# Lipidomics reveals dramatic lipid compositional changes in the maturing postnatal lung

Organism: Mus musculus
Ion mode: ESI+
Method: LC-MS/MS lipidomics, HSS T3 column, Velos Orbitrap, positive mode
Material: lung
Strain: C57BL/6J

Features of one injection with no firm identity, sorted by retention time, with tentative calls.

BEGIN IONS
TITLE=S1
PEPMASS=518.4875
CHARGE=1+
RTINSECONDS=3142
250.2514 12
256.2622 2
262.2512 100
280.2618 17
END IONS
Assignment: A weak lead: Cer 34:2;O2, C34H65NO3, [M+H-H2O]+.

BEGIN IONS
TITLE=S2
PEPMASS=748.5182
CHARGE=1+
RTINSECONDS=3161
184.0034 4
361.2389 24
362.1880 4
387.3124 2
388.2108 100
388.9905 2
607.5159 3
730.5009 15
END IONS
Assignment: Ion formula C43H75NO7P+; adduct and structure open. A better scan would help confirm this.

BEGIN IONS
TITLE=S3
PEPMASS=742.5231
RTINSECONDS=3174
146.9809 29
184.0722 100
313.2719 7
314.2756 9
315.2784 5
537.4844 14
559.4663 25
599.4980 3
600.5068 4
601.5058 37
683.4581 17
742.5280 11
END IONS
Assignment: Tentative composition C41H75NO8P+. Class: Glycerophospholipids. What was isolated is the M+2 isotope of that ion.

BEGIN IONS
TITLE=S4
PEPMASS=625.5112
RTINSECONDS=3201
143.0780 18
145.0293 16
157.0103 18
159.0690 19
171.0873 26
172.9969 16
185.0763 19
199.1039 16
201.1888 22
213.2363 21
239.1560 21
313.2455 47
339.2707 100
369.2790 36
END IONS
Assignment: Ion formula C41H69O4+; adduct and structure open. A better scan would help confirm this. Much of the strong signal is not assigned to this ion.

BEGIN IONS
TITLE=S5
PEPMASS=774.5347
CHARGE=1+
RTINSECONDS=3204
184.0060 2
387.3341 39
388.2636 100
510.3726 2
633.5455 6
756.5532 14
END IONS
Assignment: Ion formula C45H77NO7P+; adduct and structure open. A better scan would help confirm this.

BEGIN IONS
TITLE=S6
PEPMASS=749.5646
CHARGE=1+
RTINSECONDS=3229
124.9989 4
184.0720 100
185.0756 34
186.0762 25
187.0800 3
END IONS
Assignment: Formula candidates: C40H83N2O6P2+ (100% of fragment height).

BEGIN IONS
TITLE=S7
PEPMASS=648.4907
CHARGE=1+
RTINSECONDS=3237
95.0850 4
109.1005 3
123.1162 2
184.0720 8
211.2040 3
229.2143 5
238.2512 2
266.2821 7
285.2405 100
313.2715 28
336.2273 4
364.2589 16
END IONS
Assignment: Assigned ions: 364.2589 C18H39NO4P+, 313.2715 C19H37O3+, 285.2405 C17H33O3+, 266.2821 C18H36N+, 229.2143 C14H29O2+, 184.0720 C5H15NO4P+. A weak lead: PE O-30:1, C35H70NO7P, [M+H]+.

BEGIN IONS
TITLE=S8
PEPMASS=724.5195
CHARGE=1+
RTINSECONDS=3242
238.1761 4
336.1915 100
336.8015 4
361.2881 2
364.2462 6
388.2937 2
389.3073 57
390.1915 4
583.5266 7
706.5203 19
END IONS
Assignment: C41H75NO7P+; most likely C41H74NO7P as [M+H]+. No structure assigned. Class: Glycerophospholipids. A better scan would help confirm this.

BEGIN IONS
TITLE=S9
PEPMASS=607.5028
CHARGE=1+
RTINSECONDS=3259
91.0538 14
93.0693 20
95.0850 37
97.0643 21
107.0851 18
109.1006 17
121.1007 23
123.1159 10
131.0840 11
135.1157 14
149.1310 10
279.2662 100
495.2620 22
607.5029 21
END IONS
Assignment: Main product ions: 279.2662 C19H35O+, 121.1007 C9H13+, 95.0850 C7H11+. Tentative composition C41H67O3+.

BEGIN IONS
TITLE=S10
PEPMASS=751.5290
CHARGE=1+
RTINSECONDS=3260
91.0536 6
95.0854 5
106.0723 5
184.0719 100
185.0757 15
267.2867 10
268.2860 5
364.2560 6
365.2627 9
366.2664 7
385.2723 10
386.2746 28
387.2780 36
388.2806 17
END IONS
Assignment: Small ions: 95.0854 C7H11+, 91.0536 C7H7+.

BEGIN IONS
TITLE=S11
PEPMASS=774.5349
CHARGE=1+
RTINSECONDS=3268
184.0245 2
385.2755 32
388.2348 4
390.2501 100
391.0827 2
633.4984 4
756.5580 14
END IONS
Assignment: Tentative composition C45H77NO7P+.

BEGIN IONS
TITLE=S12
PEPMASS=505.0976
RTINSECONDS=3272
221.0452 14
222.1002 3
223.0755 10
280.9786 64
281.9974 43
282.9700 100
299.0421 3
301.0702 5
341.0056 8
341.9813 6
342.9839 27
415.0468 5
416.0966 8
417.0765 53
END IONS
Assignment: Reads as siloxane background ion. A better scan would help confirm this.

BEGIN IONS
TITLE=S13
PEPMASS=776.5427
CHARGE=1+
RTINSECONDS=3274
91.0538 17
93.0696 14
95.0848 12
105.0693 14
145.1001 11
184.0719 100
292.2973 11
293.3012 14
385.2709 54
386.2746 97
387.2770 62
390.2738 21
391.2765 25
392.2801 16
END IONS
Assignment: Tentative composition C45H77NO7P+. What was isolated is the M+2 isotope of that ion.

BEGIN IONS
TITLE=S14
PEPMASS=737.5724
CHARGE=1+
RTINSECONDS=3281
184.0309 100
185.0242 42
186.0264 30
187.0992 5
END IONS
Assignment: Formula candidates: C39H82N2O8P+ (100% of fragment height).

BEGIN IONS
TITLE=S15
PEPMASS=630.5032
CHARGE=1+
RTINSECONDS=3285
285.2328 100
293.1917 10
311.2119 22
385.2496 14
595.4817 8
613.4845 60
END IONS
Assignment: Ion formula C39H68NO5+; adduct and structure open. A better scan would help confirm this. Much of the strong signal is not assigned to this ion.

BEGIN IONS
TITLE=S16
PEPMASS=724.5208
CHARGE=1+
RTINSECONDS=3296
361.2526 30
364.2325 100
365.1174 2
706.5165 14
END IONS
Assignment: Tentative composition C41H75NO7P+. A better scan would help confirm this.

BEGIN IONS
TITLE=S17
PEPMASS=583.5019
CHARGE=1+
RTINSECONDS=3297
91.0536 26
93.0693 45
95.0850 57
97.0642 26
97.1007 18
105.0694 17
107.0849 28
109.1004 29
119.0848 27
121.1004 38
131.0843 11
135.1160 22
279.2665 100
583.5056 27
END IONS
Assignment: Tentative composition C39H67O3+.

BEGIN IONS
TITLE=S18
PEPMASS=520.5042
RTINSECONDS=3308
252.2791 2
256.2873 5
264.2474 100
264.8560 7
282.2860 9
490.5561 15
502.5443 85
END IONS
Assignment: Ion formula C34H66NO2+; adduct and structure open. A better scan would help confirm this. Much of the strong signal is not assigned to this ion.

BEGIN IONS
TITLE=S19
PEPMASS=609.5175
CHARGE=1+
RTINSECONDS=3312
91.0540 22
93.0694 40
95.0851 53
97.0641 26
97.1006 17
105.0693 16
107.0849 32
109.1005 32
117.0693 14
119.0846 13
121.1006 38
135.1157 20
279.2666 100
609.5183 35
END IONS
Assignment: Formula candidates: C41H69O3+ (100% of fragment height); C36H69N2O5+ (100% of fragment height). If right, neutral C41H68O3, [M+H]+. Small ions: 135.1157 C10H15+, 121.1006 C9H13+, 109.1005 C8H13+, 107.0849 C8H11+, 97.1006 C7H13+, 95.0851 C7H11+, 93.0694 C7H9+, 91.0540 C7H7+. Commonly read as 91.0540 (benzyl or tropylium), though other structures fit.

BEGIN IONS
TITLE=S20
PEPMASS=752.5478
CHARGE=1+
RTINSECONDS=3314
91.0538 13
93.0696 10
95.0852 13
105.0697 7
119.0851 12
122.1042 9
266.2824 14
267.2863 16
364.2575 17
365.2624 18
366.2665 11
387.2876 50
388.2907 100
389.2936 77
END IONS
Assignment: Small ions: 119.0851 C9H11+, 105.0697 C8H9+, 95.0852 C7H11+, 93.0696 C7H9+, 91.0538 C7H7+.

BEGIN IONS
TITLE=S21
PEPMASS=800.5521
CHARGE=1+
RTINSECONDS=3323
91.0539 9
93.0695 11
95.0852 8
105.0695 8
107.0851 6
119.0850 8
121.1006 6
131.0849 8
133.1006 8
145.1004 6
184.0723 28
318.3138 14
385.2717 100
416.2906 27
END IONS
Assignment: Assigned ions: 385.2717 C25H37O3+, 318.3138 C22H40N+, 184.0723 C5H15NO4P+, 95.0852 C7H11+, 93.0695 C7H9+, 91.0539 C7H7+. Tentative composition C47H79NO7P+.

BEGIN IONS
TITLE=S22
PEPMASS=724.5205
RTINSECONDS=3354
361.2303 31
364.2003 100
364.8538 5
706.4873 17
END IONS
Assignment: Ion formula C41H75NO7P+; adduct and structure open. Class: Glycerophospholipids. A better scan would help confirm this.

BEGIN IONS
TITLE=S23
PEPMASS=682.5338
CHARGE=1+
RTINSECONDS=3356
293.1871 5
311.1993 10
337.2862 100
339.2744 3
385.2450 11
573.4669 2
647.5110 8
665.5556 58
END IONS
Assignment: Tentative composition C43H72NO5+.

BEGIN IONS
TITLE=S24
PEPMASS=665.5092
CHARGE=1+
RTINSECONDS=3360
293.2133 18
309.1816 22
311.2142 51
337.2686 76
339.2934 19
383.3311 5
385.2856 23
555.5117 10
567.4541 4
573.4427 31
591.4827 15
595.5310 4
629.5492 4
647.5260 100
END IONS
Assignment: Ion formula C43H69O5+; adduct and structure open. A better scan would help confirm this. Much of the strong signal is not assigned to this ion.

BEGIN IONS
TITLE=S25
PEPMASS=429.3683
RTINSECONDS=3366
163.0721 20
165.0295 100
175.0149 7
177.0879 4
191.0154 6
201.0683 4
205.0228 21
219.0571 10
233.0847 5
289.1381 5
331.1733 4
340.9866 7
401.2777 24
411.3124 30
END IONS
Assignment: Ion formula C29H49O2+; adduct and structure open. A better scan would help confirm this. Much of the strong signal is not assigned to this ion.

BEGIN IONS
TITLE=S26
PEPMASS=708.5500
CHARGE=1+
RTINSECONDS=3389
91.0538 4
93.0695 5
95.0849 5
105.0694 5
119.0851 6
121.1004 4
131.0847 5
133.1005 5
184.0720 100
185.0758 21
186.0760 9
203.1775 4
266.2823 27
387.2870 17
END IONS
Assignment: Formula candidates: C45H74NO5+ (92% of fragment height). If right, neutral C45H70O5, [M+NH4]+. Under C45H74NO5+: main product ions: 387.2870 C25H39O3+, 266.2823 C18H36N+.

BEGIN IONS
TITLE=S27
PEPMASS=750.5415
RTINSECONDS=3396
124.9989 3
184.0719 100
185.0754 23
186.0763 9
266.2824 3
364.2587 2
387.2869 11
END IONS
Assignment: Peaks explained: 387.2869 C25H39O3+, 184.0719 C5H15NO4P+. Tentative composition C43H77NO7P+.

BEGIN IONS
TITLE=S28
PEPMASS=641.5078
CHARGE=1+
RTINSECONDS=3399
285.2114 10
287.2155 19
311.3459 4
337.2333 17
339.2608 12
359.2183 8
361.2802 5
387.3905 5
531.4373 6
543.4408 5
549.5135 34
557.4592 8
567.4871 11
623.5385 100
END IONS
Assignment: Ion formula C41H69O5+; adduct and structure open. A better scan would help confirm this. Much of the strong signal is not assigned to this ion.

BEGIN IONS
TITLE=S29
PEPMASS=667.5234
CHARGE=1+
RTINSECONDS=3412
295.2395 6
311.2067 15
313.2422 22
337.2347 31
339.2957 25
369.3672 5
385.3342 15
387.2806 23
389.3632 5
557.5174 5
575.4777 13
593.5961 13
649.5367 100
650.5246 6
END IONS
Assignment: Tentative composition C43H71O5+. A better scan would help confirm this. Much of the strong signal is not assigned to this ion.
